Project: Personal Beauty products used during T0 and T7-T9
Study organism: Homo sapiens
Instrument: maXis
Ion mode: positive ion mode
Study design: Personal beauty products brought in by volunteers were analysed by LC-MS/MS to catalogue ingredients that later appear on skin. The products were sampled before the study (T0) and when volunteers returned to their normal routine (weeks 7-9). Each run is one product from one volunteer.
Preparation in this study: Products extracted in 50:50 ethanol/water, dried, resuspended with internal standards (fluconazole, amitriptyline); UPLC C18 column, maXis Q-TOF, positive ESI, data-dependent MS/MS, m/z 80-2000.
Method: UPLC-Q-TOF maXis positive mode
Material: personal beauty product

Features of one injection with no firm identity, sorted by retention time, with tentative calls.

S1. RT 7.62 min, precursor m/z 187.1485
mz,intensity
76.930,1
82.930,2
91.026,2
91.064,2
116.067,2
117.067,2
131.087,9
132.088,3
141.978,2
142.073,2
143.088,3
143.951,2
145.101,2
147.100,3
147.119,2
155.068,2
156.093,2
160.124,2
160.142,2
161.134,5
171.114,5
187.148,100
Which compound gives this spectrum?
Ion formula C14H19+; adduct and structure open. This scan alone may not settle the call.

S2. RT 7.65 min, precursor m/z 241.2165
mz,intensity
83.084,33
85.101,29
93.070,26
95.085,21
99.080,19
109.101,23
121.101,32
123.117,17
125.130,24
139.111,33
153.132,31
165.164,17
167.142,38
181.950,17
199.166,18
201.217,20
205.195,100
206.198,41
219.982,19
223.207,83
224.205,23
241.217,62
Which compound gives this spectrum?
Ion formula C15H29O2+; adduct and structure open.

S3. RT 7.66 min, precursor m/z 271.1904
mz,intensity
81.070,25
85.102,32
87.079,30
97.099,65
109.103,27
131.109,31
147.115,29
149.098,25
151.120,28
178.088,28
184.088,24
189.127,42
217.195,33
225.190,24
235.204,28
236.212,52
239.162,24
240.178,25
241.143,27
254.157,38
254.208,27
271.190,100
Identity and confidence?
Best ion formula, uncertain: C15H27O4+. This spectrum alone may not be enough to confirm it. Much of the strong signal is not assigned to this ion.

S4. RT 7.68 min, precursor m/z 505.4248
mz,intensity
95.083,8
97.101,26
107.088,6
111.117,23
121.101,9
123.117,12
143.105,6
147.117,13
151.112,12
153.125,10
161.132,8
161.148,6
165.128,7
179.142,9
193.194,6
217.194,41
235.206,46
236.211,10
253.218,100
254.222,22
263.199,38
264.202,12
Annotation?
Best ion formula, uncertain: C32H57O4+.
Peak formulas, by exact mass: m/z 263.199 C17H27O2+ | m/z 253.218 C16H29O2+ | m/z 235.206 C16H27O+ | m/z 217.194 C16H25+ | m/z 193.194 C14H25+ | m/z 179.142 C12H19O+ | m/z 165.128 C11H17O+ | m/z 161.132 C12H17+ | m/z 151.112 C10H15O+ | m/z 147.117 C11H15+ | m/z 123.117 C9H15+ | m/z 121.101 C9H13+ | m/z 111.117 C8H15+ | m/z 97.101 C7H13+

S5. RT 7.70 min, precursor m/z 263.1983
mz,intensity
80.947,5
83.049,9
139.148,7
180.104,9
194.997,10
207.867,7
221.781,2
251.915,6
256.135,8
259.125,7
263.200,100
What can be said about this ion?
Ion formula C15H28NaO2+; adduct and structure open. Another ion of the same compound would help confirm this.

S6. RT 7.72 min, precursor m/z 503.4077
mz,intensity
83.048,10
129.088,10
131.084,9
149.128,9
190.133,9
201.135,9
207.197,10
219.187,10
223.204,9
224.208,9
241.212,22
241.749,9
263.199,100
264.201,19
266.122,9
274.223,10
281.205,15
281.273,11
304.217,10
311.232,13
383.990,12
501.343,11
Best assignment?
Best ion formula, uncertain: C30H56NaO4+. Another ion of the same compound would help confirm this. Much of the strong signal is not assigned to this ion.

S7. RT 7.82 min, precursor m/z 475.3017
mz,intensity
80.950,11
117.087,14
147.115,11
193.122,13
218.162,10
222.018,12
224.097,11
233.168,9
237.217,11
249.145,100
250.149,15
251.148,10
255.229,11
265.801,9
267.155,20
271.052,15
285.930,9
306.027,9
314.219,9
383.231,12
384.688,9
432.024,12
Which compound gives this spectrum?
Tentatively Methyl dihydrojasmonate, CCCCCC1C(=O)CCC1CC(=O)OC or a related isomer (C13H22O3, [2M+Na]+). Another ion of the same compound would help confirm this.
Peak formulas, by exact mass: m/z 267.155 C13H24NaO4+ | m/z 249.145 C13H22NaO3+ | m/z 237.217 C14H30NaO+ | m/z 193.122 C12H17O2+

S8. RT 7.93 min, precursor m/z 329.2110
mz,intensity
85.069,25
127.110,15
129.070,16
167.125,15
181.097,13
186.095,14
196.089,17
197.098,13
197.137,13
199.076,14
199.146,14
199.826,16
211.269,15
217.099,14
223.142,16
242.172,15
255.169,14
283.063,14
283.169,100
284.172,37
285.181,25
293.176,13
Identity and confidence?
Best ion formula, uncertain: C21H29O3+. Much of the strong signal is not assigned to this ion.
